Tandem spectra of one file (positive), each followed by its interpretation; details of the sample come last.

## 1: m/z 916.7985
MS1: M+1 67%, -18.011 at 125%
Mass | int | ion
93.070 | 9 | C7H9+
95.086 | 24 | C7H11+
107.086 | 8 | C8H11+
109.101 | 15 | C8H13+
121.101 | 15 | 
135.117 | 14 | 
149.133 | 9 | C11H17+
261.222 | 15 | C18H29O+
277.217 | 9 | C18H29O2+
289.181 | 9 | C18H25O3+
339.291 | 19 | C21H39O3+
575.505 | 9 | C37H67O4+
577.521 | 17 | C37H69O4+
599.505 | 15 | C39H67O4+
600.509 | 8 | 
601.521 | 100 | C39H69O4+
603.537 | 64 | C39H71O4+
605.549 | 20 | C39H73O4+
617.515 | 13 | C39H69O5+
619.528 | 21 | C39H71O5+
645.474 | 11 | 
883.776 | 51 | 
Call: Tentative composition C57H106NO7+. Retention time: 14.0 min. Collision energy 35.

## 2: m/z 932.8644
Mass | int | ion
95.086 | 27 | C7H11+
97.101 | 10 | C7H13+
107.086 | 10 | C8H11+
109.101 | 15 | C8H13+
121.101 | 18 | 
135.117 | 16 | 
149.133 | 10 | C11H17+
261.222 | 15 | C18H29O+
265.253 | 12 | C18H33O+
277.217 | 26 | C18H29O2+
339.291 | 19 | C21H39O3+
575.505 | 8 | C37H67O4+
599.505 | 38 | 
601.520 | 24 | 
603.536 | 100 | C39H71O4+
605.552 | 19 | C39H73O4+
615.500 | 91 | 
617.514 | 17 | 
631.567 | 16 | C41H75O4+
633.583 | 48 | C41H77O4+
879.744 | 10 | 
881.760 | 14 | 
Call: Tentative composition C59H114NO6+. The spectrum may be mixed. Retention time: 14.0 min. Collision energy 35.

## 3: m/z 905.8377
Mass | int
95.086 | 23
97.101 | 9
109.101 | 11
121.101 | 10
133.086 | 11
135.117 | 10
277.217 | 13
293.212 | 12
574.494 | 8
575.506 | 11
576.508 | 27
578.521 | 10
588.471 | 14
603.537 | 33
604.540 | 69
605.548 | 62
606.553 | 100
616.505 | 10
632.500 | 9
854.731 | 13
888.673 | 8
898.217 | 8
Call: The ion is C57H110NO6+. What was isolated is the M+1 isotope of that ion. The spectrum may be mixed. Retention time: 14.0 min. Collision energy 35.

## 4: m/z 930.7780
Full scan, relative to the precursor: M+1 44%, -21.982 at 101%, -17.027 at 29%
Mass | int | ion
95.086 | 53 | C7H11+
107.086 | 25 | C8H11+
109.101 | 31 | C8H13+
121.101 | 30 | 
133.101 | 16 | C10H13+
135.117 | 32 | 
261.222 | 32 | C18H29O+
275.201 | 16 | C18H27O2+
277.217 | 30 | C18H29O2+
293.212 | 61 | C18H29O3+
339.291 | 25 | C21H39O3+
531.408 | 15 | 
597.489 | 25 | C39H65O4+
599.504 | 29 | C39H67O4+
601.521 | 68 | C39H69O4+
603.536 | 100 | C39H71O4+
613.484 | 60 | C39H65O5+
615.500 | 40 | C39H67O5+
617.514 | 21 | C39H69O5+
631.495 | 83 | C39H67O6+
631.568 | 90 | C41H75O4+
879.751 | 19 | C53H101NO8+•
Call: Tentative composition C57H104NO8+. Retention time: 14.0 min. Collision energy 35.

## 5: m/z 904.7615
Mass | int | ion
93.070 | 8 | C7H9+
95.086 | 15 | C7H11+
107.085 | 6 | C8H11+
109.101 | 8 | C8H13+
121.101 | 9 | 
135.117 | 8 | 
277.217 | 6 | C18H29O2+
293.212 | 9 | C18H29O3+
573.487 | 7 | C37H65O4+
575.505 | 26 | C37H67O4+
577.520 | 13 | C37H69O4+
587.469 | 12 | C37H63O5+
589.483 | 7 | C37H65O5+
597.489 | 5 | 
599.503 | 5 | C39H67O4+
603.536 | 53 | C39H71O4+
604.540 | 51 | 
605.549 | 100 | C39H73O4+
613.485 | 9 | 
615.500 | 10 | C39H67O5+
631.495 | 8 | C39H67O6+
853.730 | 6 | 
Call: Tentative composition C55H102NO8+. The spectrum may be mixed. Retention time: 14.0 min. Collision energy 35.

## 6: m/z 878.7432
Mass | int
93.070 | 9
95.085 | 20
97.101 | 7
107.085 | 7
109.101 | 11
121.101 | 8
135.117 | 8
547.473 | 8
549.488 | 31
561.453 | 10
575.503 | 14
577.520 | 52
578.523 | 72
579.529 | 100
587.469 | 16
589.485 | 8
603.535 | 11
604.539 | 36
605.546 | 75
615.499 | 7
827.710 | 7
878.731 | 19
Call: Fragments with one fitting formula: 109.101 C8H13+, 107.085 C8H11+, 97.101 C7H13+, 95.085 C7H11+, 93.070 C7H9+. The spectrum may be mixed. Retention time: 14.0 min. Collision energy 35.

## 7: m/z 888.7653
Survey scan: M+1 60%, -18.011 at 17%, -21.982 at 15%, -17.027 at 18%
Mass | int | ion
93.070 | 10 | C7H9+
95.086 | 15 | C7H11+
107.085 | 7 | C8H11+
109.101 | 13 | C8H13+
121.101 | 9 | 
135.117 | 9 | 
261.222 | 13 | C18H29O+
277.217 | 21 | C18H29O2+
571.473 | 12 | C37H63O4+
573.489 | 8 | C37H65O4+
575.504 | 32 | C37H67O4+
577.520 | 22 | C37H69O4+
589.483 | 30 | C37H65O5+
589.523 | 11 | 
597.489 | 7 | 
599.505 | 10 | C39H67O4+
601.519 | 9 | C39H69O4+
603.536 | 100 | C39H71O4+
605.553 | 9 | C39H73O4+
615.499 | 26 | C39H67O5+
631.567 | 10 | C41H75O4+
853.728 | 19 | C55H97O6+ loss of H2O + NH3
Call: Tentative composition C55H102NO7+. Another ion of the same compound would help confirm this. Retention time: 14.0 min. Collision energy 35.

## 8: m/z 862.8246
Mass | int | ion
93.070 | 11 | C7H9+
95.085 | 27 | C7H11+
109.101 | 18 | C8H13+
121.101 | 16 | 
123.117 | 9 | C9H15+
135.117 | 15 | 
261.222 | 17 | C18H29O+
545.458 | 19 | 
547.474 | 14 | 
549.489 | 53 | C35H65O4+
563.466 | 17 | 
563.505 | 58 | C36H67O4+
571.473 | 19 | 
573.490 | 26 | 
575.504 | 26 | 
577.521 | 100 | C37H69O4+
589.483 | 34 | 
589.523 | 20 | 
599.505 | 12 | 
603.536 | 24 | 
605.552 | 45 | C39H73O4+
827.713 | 25 | 
Call: Likely formula C55H104O5 ([M+NH4]+, ion C55H108NO5+). Likely class: Glycerolipids. This scan alone may not settle the call. The spectrum may be mixed. Retention time: 14.0 min. Collision energy 35.

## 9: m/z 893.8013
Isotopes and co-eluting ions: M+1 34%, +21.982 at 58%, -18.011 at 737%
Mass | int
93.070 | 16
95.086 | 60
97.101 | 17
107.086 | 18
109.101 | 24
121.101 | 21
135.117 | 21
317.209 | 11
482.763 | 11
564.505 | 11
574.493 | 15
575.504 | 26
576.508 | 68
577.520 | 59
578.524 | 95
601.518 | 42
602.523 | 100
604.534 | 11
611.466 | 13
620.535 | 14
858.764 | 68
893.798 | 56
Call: The ion is C55H106NO7+. What was isolated is the M+1 isotope of that ion. Retention time: 14.0 min. Collision energy 35.

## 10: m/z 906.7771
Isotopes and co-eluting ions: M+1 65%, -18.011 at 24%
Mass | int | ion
93.070 | 12 | C7H9+
95.085 | 27 | C7H11+
97.101 | 10 | C7H13+
107.085 | 9 | C8H11+
109.101 | 16 | C8H13+
121.101 | 12 | 
135.117 | 12 | 
149.133 | 8 | C11H17+
261.222 | 10 | C18H29O+
277.217 | 23 | C18H29O2+
313.274 | 8 | C19H37O3+
573.490 | 32 | C37H65O4+
575.504 | 37 | C37H67O4+
577.520 | 87 | C37H69O4+
589.484 | 42 | C37H65O5+
591.498 | 9 | C37H67O5+
599.505 | 20 | 
605.551 | 100 | C39H73O4+
607.566 | 56 | C39H75O4+
615.499 | 53 | 
633.582 | 12 | C41H77O4+
855.745 | 10 | 
Call: Tentative composition C55H104NO8+. Retention time: 14.0 min. Collision energy 35.

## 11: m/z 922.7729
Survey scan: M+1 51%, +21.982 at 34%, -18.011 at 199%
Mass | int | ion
95.086 | 32 | C7H11+
109.101 | 23 | C8H13+
133.086 | 22 | 
275.201 | 23 | C18H27O2+
277.217 | 21 | C18H29O2+
313.274 | 19 | C19H37O3+
467.375 | 24 | C28H51O5+
491.376 | 26 | C33H49NO2+•
493.390 | 40 | C30H53O5+
505.390 | 20 | C31H53O5+
531.405 | 17 | 
575.505 | 68 | C37H67O4+
577.520 | 100 | C37H69O4+
587.467 | 16 | 
589.484 | 22 | C37H65O5+
591.499 | 60 | C37H67O5+
601.521 | 16 | C39H69O4+
605.479 | 25 | C37H65O6+
613.484 | 21 | 
615.499 | 37 | 
631.495 | 58 | 
853.729 | 23 | 
Call: Tentative composition C55H104NO9+. Retention time: 14.0 min. Collision energy 35.

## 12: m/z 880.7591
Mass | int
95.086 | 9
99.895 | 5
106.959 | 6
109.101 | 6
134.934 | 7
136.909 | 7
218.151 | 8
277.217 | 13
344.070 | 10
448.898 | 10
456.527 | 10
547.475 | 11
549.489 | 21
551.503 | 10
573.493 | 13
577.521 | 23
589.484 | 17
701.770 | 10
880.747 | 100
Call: Fragments with one fitting formula: 109.101 C8H13+, 95.086 C7H11+. The spectrum may be mixed. Retention time: 14.0 min. Collision energy 35.

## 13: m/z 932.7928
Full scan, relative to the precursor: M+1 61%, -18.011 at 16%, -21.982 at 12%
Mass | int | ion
95.085 | 30 | C7H11+
107.085 | 15 | C8H11+
109.101 | 17 | C8H13+
121.101 | 20 | 
123.117 | 10 | C9H15+
135.117 | 18 | 
149.133 | 11 | C11H17+
261.222 | 13 | C18H29O+
265.253 | 9 | C18H33O+
277.216 | 22 | C18H29O2+
339.291 | 19 | C21H39O3+
575.505 | 9 | C37H67O4+
599.505 | 36 | C39H67O4+
601.520 | 27 | C39H69O4+
603.536 | 100 | C39H71O4+
605.551 | 24 | C39H73O4+
615.500 | 97 | C39H67O5+
617.513 | 9 | C39H69O5+
631.566 | 21 | C41H75O4+
633.583 | 56 | C41H77O4+
879.746 | 9 | C57H99O6+ loss of 2 H2O + NH3
881.761 | 13 | 
Call: Likely formula C57H102O8 ([M+NH4]+, ion C57H106NO8+). Likely class: Glycerolipids. Retention time: 14.0 min. Collision energy 35.

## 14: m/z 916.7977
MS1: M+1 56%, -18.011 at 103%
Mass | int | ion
93.070 | 16 | C7H9+
95.086 | 26 | C7H11+
97.101 | 13 | C7H13+
107.086 | 17 | C8H11+
109.101 | 16 | C8H13+
121.101 | 22 | 
135.117 | 17 | 
243.211 | 16 | C18H27+
261.222 | 47 | C18H29O+
277.217 | 15 | C18H29O2+
339.291 | 17 | C21H39O3+
575.506 | 15 | C37H67O4+
577.519 | 12 | C37H69O4+
589.557 | 17 | C39H73O3+
599.505 | 100 | C39H67O4+
601.520 | 21 | C39H69O4+
603.536 | 97 | C39H71O4+
615.499 | 27 | C39H67O5+
617.515 | 77 | C39H69O5+
617.590 | 21 | C41H77O3+
863.750 | 14 | C57H99O5+ loss of 2 H2O + NH3
881.759 | 54 | C57H101O6+ loss of H2O + NH3
Call: Tentative composition C57H106NO7+. Retention time: 14.0 min. Collision energy 35.

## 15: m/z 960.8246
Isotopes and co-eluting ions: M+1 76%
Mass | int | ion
97.101 | 14 | C7H13+
107.086 | 13 | C8H11+
109.101 | 16 | C8H13+
121.101 | 18 | 
128.938 | 14 | 
135.027 | 17 | 
135.117 | 22 | 
141.162 | 15 | 
158.893 | 18 | 
212.033 | 19 | 
497.078 | 24 | 
599.507 | 27 | 
601.522 | 28 | C39H69O4+
603.537 | 99 | C39H71O4+
615.498 | 100 | C39H67O5+
661.615 | 23 | C43H81O4+
Call: Tentative composition C59H110NO8+. Retention time: 14.0 min. Collision energy 35.

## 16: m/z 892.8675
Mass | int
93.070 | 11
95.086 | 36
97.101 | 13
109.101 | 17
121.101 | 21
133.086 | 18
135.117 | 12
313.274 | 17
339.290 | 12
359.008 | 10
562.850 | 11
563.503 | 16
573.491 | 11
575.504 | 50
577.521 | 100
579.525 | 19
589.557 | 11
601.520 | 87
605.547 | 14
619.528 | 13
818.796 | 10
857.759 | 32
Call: Tentative composition C57H114NO5+. This scan alone may not settle the call. Some main peaks are unassigned, so the spectrum may be mixed. The spectrum may be mixed. Retention time: 14.0 min. Collision energy 35.

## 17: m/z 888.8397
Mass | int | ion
93.070 | 17 | C7H9+
95.085 | 29 | C7H11+
97.101 | 7 | C7H13+
105.070 | 7 | C8H9+
107.086 | 15 | C8H11+
109.101 | 15 | C8H13+
121.101 | 18 | 
123.117 | 8 | C9H15+
133.101 | 9 | C10H13+
135.117 | 14 | 
261.222 | 10 | C18H29O+
277.217 | 16 | C18H29O2+
575.504 | 28 | C37H67O4+
577.519 | 14 | C37H69O4+
589.482 | 19 | 
589.522 | 14 | 
599.506 | 9 | 
603.536 | 100 | C39H71O4+
605.552 | 8 | C39H73O4+
615.500 | 20 | 
631.569 | 14 | C41H75O4+
853.726 | 11 | 
Call: Likely formula C57H106O5 ([M+NH4]+, ion C57H110NO5+). Likely class: Glycerolipids. This scan alone may not settle the call. The spectrum may be mixed. Retention time: 14.1 min. Collision energy 35.

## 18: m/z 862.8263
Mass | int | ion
95.086 | 36 | C7H11+
97.101 | 15 | C7H13+
109.101 | 16 | C8H13+
121.101 | 14 | 
123.117 | 13 | C9H15+
135.117 | 14 | 
261.222 | 19 | C18H29O+
545.458 | 21 | 
549.489 | 53 | C35H65O4+
563.472 | 14 | 
563.506 | 75 | C36H67O4+
573.488 | 22 | 
575.505 | 35 | 
577.521 | 100 | C37H69O4+
579.533 | 12 | C37H71O4+
589.481 | 44 | 
589.526 | 18 | 
599.504 | 13 | 
603.536 | 27 | 
605.551 | 51 | C39H73O4+
617.512 | 11 | 
827.711 | 19 | 
Call: Likely formula C55H104O5 ([M+NH4]+, ion C55H108NO5+). This scan alone may not settle the call. Retention time: 14.1 min. Collision energy 35.

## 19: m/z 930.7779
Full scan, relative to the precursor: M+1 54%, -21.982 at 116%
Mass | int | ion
95.086 | 64 | C7H11+
107.086 | 35 | C8H11+
109.101 | 38 | C8H13+
121.101 | 37 | 
133.101 | 23 | C10H13+
135.117 | 38 | 
145.102 | 22 | C11H13+
149.133 | 30 | C11H17+
161.133 | 21 | C12H17+
261.222 | 24 | C18H29O+
277.217 | 64 | C18H29O2+
293.212 | 74 | C18H29O3+
339.291 | 27 | C21H39O3+
597.488 | 45 | C39H65O4+
599.505 | 35 | C39H67O4+
601.521 | 100 | C39H69O4+
603.536 | 85 | C39H71O4+
613.484 | 69 | C39H65O5+
615.499 | 51 | C39H67O5+
631.496 | 60 | C39H67O6+
631.567 | 84 | C41H75O4+
879.745 | 34 | 
Call: Tentative composition C57H104NO8+. Retention time: 14.1 min. Collision energy 35.

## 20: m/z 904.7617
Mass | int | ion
93.070 | 9 | C7H9+
95.086 | 17 | C7H11+
97.101 | 6 | C7H13+
107.086 | 7 | C8H11+
109.101 | 11 | C8H13+
121.101 | 12 | 
123.117 | 5 | C9H15+
133.086 | 8 | 
135.117 | 11 | 
149.133 | 7 | C11H17+
265.253 | 7 | C18H33O+
277.217 | 7 | C18H29O2+
293.212 | 10 | C18H29O3+
575.504 | 23 | C37H67O4+
577.520 | 12 | C37H69O4+
587.469 | 9 | C37H63O5+
603.536 | 46 | C39H71O4+
604.540 | 37 | 
605.549 | 100 | C39H73O4+
613.484 | 9 | 
615.501 | 9 | C39H67O5+
631.494 | 8 | C39H67O6+
Call: Tentative composition C55H102NO8+. The spectrum may be mixed. Retention time: 14.1 min. Collision energy 35.

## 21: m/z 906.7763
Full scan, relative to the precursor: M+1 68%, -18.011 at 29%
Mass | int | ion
95.086 | 37 | C7H11+
109.101 | 20 | C8H13+
135.117 | 21 | 
228.247 | 15 | 
277.217 | 24 | C18H29O2+
313.275 | 21 | C19H37O3+
348.419 | 16 | 
532.811 | 16 | 
573.487 | 32 | C37H65O4+
573.654 | 14 | 
575.504 | 43 | C37H67O4+
577.519 | 100 | C37H69O4+
589.483 | 47 | C37H65O5+
599.502 | 21 | 
601.513 | 19 | 
604.538 | 16 | 
605.552 | 99 | C39H73O4+
607.565 | 46 | C39H75O4+
615.500 | 49 | 
624.148 | 13 | 
633.583 | 16 | C41H77O4+
812.739 | 13 | 
Call: Tentative composition C55H104NO8+. Retention time: 14.1 min. Collision energy 35.

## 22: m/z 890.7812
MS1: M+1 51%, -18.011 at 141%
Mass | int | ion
95.086 | 9 | C7H11+
97.101 | 8 | C7H13+
159.883 | 4 | 
225.209 | 5 | 
239.831 | 4 | 
276.808 | 4 | 
387.293 | 5 | 
563.541 | 32 | C37H71O3+
577.514 | 5 | 
589.559 | 9 | 
591.573 | 100 | C39H75O3+
599.504 | 6 | 
603.532 | 11 | 
605.552 | 15 | C39H73O4+
617.587 | 11 | C41H77O3+
813.021 | 6 | 
Call: Likely formula C55H100O7 ([M+NH4]+, ion C55H104NO7+). Likely class: Glycerolipids. This scan alone may not settle the call. Retention time: 14.1 min. Collision energy 35.

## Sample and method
Source: Homo sapiens
Instrument: Obitrap ID-X Tribrid
Sample: method: reversed-phase C18, positive ESI, lipidomics; time: 2-10 days (fresh, pre-placement); clinical group: deceased body donor; decomposition stage: Fresh; material: tibial bone
Dataset: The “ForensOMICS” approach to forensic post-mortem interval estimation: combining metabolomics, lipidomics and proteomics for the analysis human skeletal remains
